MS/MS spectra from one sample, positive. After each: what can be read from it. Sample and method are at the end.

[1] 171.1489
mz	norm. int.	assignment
50.0155	5
55.0545	59	C4H7+
56.9651	100
63.9419	4
69.0697	4
72.0443	69	C3H6NO+
83.0854	5	C6H11+
89.0708	41	C3H9N2O+
141.9940	5
162.0581	4
171.1483	47	C9H19N2O+ precursor
Annotation: Likely formula C9H18N2O ([M+H]+, ion C9H19N2O+). It comes off at 1.6 min.
Chance of each structure for C9H18N2O [M+H]+: 3-Cyclohexyl-1,1-dimethylurea, CN(C)C(=O)NC1CCCCC1: 0.38; other: 0.62

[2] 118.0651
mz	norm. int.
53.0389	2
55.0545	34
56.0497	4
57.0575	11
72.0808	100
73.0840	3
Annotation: Ion formula C8H8N+; adduct and structure open. This scan alone may not settle the call. Much of the strong signal is not assigned to this ion. It comes off at 1.6 min.

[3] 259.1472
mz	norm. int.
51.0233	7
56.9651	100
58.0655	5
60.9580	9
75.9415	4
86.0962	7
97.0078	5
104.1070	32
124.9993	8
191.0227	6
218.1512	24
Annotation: Small ions: 104.1070 C5H14NO+, 86.0962 C5H12N+, 58.0655 C3H8N+, 51.0233 C4H3+. Commonly read as 104.1070 (choline), though other structures fit. Formula: undetermined. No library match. It comes off at 1.6 min.

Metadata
Source: Homo sapiens
Acquired on: Q Exactive
This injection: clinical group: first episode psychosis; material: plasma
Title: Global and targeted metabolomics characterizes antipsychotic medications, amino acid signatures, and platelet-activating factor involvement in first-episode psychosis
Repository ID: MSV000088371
